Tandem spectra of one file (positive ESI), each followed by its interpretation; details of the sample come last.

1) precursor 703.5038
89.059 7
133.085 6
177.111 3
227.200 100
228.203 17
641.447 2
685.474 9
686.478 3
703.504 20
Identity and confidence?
Ion C34H72NO13+, likely [M+NH4]+ of C34H68O13; structure open. The selected precursor is its M+1 isotope peak. Estimated probability 0.78. RT = 6.2 min

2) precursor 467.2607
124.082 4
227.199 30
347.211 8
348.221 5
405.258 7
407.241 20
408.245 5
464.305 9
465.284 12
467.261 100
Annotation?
Tentative composition C23H40NaO8+. A better scan would help confirm this. RT = 6.4 min

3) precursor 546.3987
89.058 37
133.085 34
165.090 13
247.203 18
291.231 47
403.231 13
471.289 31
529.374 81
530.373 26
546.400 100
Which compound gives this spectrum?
Ion C29H56NO8+, likely [M+NH4]+ of C29H52O8; structure open. A better scan would help confirm this. Estimated probability 0.72. RT = 6.4 min.
Candidates for C29H52O8 [M+NH4]+, with the chance of each: CCCCCCCCCc1ccc(OCCOCCOCCOCCOCCOCCOCCO)cc1: 0.37; CC(C)CCCCCCc1ccc(OCCOCCOCCOCCOCCOCCOCCO)cc1: 0.07; CCCCCCCCCc1ccccc1OCCOCCOCCOCCOCCOCCOCCO: 0.04; not listed: 0.52
Annotated peaks: 165.090 C10H13O2+; 291.231 C19H31O2+; 403.231 C20H35O8+ (loss of C9H21N); 529.374 C29H53O8+ (loss of NH3); 546.400 C29H56NO8+ (precursor)

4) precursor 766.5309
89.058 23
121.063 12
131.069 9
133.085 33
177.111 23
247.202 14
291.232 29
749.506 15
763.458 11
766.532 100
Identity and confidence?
Tentative composition C39H76NO13+. A better scan would help confirm this. Estimated probability 0.82. RT = 6.3 min.
Annotated peaks: 133.085 C6H13O3+; 291.232 C19H31O2+; 749.506 C39H73O13+ (loss of NH3); 766.532 C39H76NO13+ (precursor)

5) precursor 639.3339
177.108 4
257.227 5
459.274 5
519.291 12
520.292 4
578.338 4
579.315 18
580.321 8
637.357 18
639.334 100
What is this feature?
Tentative composition C31H52NaO12+. A better scan would help confirm this. Estimated probability 0.79. RT = 6.5 min.
Annotated peaks: 257.227 C19H29+; 578.338 C30H51NaO9+•; 639.334 C31H52NaO12+ (precursor)

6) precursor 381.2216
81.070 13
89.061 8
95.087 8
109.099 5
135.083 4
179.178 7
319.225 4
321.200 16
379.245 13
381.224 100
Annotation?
Mass differences fit C2H4O2 to 321.200. By mass alone: 81.070 C6H9+. RT = 6.5 min

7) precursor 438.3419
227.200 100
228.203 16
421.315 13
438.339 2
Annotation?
[M+NH4]+ of C22H44O7; probably CCCCCCCCCCCC(=O)OCCOCCOCCOCCOCCO or a near isomer. Class: Fatty Acyls. Estimated probability 0.75. RT = 6.3 min.
Candidates for C22H44O7 [M+NH4]+, with the chance of each: CCCCCCCCCCCC(=O)OCCOCCOCCOCCOCCO: 0.75; not listed: 0.25
Annotated peaks: 227.200 C14H27O2+; 421.315 C22H45O7+ (loss of NH3); 438.339 C22H48NO7+ (precursor)

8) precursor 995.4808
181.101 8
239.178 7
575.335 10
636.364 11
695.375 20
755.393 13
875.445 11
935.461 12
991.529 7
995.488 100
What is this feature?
Mass differences fit C2H4O2 to 935.461. RT = 6.5 min

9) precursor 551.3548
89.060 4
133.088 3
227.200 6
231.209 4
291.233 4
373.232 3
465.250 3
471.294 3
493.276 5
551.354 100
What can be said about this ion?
Ion C29H52NaO8+, likely [M+Na]+ of C29H52O8; structure open. This ion alone may not settle the call. Estimated probability 0.90. RT = 6.4 min.
Annotated peaks: 227.200 C14H27O2+; 291.233 C19H31O2+; 373.232 C21H34NaO4+ (loss of C8H18O4); 493.276 C25H42NaO8+ (loss of C4H10); 551.354 C29H52NaO8+ (precursor)

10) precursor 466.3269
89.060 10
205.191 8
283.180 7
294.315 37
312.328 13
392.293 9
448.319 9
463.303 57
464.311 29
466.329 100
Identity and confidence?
Ion formula C23H49NO6P+; adduct and structure open. A better scan would help confirm this. RT = 6.5 min

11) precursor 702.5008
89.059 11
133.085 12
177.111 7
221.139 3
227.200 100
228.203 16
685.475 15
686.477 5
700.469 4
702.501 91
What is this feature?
[M+NH4]+ of C34H68O13; probably CCCCCCCCCCCC(=O)OCCOCCOCCOCCOCCOCCOCCOCCOCCOCCOCCO or a near isomer. Class: Fatty Acyls. Estimated probability 0.75. RT = 6.2 min.
Candidates for C34H68O13 [M+NH4]+, with the chance of each: CCCCCCCCCCCC(=O)OCCOCCOCCOCCOCCOCCOCCOCCOCCOCCOCCO: 0.75; not listed: 0.25
Annotated peaks: 89.059 C4H9O2+; 133.085 C6H13O3+; 227.200 C14H27O2+; 685.475 C34H69O13+ (loss of NH3); 702.501 C34H72NO13+ (precursor)

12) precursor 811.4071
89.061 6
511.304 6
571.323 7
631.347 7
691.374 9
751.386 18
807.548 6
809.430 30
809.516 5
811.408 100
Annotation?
Tentative composition C41H63O16+. A better scan would help confirm this. RT = 6.4 min

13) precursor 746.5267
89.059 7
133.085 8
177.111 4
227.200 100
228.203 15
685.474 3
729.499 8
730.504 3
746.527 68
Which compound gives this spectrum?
[M+NH4]+ of C36H72O14; probably CCCCCCCCCCCC(=O)OCCOCCOCCOCCOCCOCCOCCOCCOCCOCCOCCOCCO or a near isomer. Class: Fatty Acyls. Estimated probability 0.72. RT = 6.2 min.
Candidates for C36H72O14 [M+NH4]+, with the chance of each: CCCCCCCCCCCC(=O)OCCOCCOCCOCCOCCOCCOCCOCCOCCOCCOCCOCCO: 0.72; not listed: 0.28
Annotated peaks: 89.059 C4H9O2+; 133.085 C6H13O3+; 227.200 C14H27O2+; 729.499 C36H73O14+ (loss of NH3); 746.527 C36H76NO14+ (precursor)

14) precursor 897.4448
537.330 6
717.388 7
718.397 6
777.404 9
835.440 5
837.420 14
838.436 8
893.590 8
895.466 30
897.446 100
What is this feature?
Tentative composition C43H70NaO18+. A better scan would help confirm this. RT = 6.5 min

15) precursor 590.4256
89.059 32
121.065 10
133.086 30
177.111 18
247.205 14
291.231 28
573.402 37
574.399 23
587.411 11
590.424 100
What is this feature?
[M+NH4]+ of C31H56O9; a weak lead is CCCCCCCCCc1ccc(OCCOCCOCCOCCOCCOCCOCCOCCO)cc1 or something close to it. Estimated probability 0.50. RT = 6.4 min.
Candidates for C31H56O9 [M+NH4]+, with the chance of each: CCCCCCC(C)(C)c1ccc(OCCOCCOCCOCCOCCOCCOCCOCCO)cc1: 0.19; CCCCCCCCCc1ccc(OCCOCCOCCOCCOCCOCCOCCOCCO)cc1: 0.18; not listed: 0.63
Annotated peaks: 121.065 C8H9O+; 247.205 C17H27O+; 291.231 C19H31O2+; 573.402 C31H57O9+ (loss of NH3); 590.424 C31H60NO9+ (precursor)

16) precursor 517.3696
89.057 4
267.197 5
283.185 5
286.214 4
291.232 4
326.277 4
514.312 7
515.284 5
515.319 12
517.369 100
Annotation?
Tentative composition C28H53O8+. A better scan would help confirm this. RT = 6.6 min

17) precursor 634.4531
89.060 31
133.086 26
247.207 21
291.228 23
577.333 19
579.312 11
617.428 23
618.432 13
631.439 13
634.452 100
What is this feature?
Ion formula C33H64NO10+; adduct and structure open. RT = 6.4 min

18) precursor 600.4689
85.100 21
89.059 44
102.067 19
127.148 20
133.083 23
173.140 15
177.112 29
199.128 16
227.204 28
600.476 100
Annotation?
By mass alone: 127.148 C9H19+, 89.059 C4H9O2+, 85.100 C6H13+. Commonly read as 89.059 (polyethylene glycol unit), though other structures fit. RT = 6.5 min

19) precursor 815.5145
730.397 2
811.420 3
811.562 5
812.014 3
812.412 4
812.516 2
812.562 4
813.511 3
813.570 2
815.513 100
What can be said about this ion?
Tentative composition C41H76NaO14+. This ion alone may not settle the call. RT = 6.3 min

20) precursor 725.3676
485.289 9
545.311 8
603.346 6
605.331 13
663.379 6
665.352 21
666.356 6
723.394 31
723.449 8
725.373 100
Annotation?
Tentative composition C35H58NaO14+. A better scan would help confirm this. Estimated probability 0.78. RT = 6.6 min.
Annotated peaks: 485.289 C27H42NaO6+; 603.346 C32H52NaO9+ (loss of C3H6O5); 725.373 C35H58NaO14+ (precursor)

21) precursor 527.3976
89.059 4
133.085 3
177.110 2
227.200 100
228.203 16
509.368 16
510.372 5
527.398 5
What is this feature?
Tentative composition C26H56NO9+. The selected precursor is its M+1 isotope peak. Estimated probability 0.52. RT = 6.2 min

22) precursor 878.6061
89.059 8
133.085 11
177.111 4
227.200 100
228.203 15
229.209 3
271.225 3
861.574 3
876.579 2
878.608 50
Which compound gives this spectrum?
[M+NH4]+ of C42H84O17; probably CCCCCCCCCCCC(=O)OCCOCCOCCOCCOCCOCCOCCOCCOCCOCCOCCOCCOCCOCCOCCO or a near isomer. Class: Fatty Acyls. Estimated probability 0.76. RT = 6.2 min.
Candidates for C42H84O17 [M+NH4]+, with the chance of each: CCCCCCCCCCCC(=O)OCCOCCOCCOCCOCCOCCOCCOCCOCCOCCOCCOCCOCCOCCOCCO: 0.76; not listed: 0.24
Annotated peaks: 89.059 C4H9O2+; 133.085 C6H13O3+; 227.200 C14H27O2+; 878.608 C42H88NO17+ (precursor)

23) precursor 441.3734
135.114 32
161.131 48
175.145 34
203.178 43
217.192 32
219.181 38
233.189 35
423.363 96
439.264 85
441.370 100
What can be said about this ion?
Ion formula C30H49O2+; adduct and structure open. Some main peaks are unassigned, so the spectrum may be mixed. RT = 6.6 min

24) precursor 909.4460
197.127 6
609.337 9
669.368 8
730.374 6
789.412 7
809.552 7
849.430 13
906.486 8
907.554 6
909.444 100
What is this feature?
Tentative composition C44H70NaO18+. A better scan would help confirm this. Estimated probability 0.80. RT = 6.5 min.
Annotated peaks: 609.337 C34H50NaO8+; 849.430 C44H65O16+ (loss of H5NaO2); 909.444 C44H70NaO18+ (precursor)

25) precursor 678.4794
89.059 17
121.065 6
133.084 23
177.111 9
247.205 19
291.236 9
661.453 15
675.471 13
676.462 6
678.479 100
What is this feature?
Ion formula C35H68NO11+; adduct and structure open. A better scan would help confirm this. RT = 6.3 min

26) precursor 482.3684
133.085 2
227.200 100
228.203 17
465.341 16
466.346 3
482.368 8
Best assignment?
[M+NH4]+ of C24H48O8; probably CCCCCCCCCCCC(=O)OCCOCCOCCOCCOCCOCCO or a near isomer. Class: Fatty Acyls. Estimated probability 0.77. RT = 6.3 min.
Candidates for C24H48O8 [M+NH4]+, with the chance of each: CCCCCCCCCCCC(=O)OCCOCCOCCOCCOCCOCCO: 0.77; not listed: 0.23
Annotated peaks: 227.200 C14H27O2+; 465.341 C24H49O8+ (loss of NH3); 482.368 C24H52NO8+ (precursor)

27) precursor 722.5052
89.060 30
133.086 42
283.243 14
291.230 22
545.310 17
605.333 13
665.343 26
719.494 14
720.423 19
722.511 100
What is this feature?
By mass alone: 89.060 C4H9O2+. Commonly read as 89.060 (polyethylene glycol unit), though other structures fit. RT = 6.4 min

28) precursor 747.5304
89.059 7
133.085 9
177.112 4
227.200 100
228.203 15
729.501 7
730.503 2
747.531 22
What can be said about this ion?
[M+NH4]+ of C36H72O14; a weak lead is CCCCCCCCCCCC(=O)OCCOCCOCCOCCOCCOCCOCCOCCOCCOCCOCCOCCO or something close to it. Class: Fatty Acyls. The selected precursor is its M+1 isotope peak. Estimated probability 0.63. RT = 6.2 min

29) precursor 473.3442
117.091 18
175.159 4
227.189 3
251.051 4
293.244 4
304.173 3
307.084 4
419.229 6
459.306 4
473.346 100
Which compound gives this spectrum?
Tentative composition C24H50NaO7+. This ion alone may not settle the call. RT = 6.6 min

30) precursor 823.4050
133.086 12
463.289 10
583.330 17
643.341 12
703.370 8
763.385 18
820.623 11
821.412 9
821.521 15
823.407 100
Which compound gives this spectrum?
Tentative composition C40H64NaO16+. A better scan would help confirm this. Estimated probability 0.78. RT = 6.5 min.
Annotated peaks: 133.086 C6H13O3+; 643.341 C34H52NaO10+ (loss of C6H12O6); 703.370 C38H55O12+ (loss of C2H9NaO4); 763.385 C38H60NaO14+ (loss of C2H4O2); 823.407 C40H64NaO16+ (precursor)

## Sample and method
Organism or sample type: Homo sapiens
MS platform: maXis
Study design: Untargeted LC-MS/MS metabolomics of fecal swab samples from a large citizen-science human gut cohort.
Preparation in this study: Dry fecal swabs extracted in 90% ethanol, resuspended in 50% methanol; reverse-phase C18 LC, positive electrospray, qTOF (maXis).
Material: feces
Extract: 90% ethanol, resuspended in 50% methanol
Dataset: AmericanGut3K dataset
Repository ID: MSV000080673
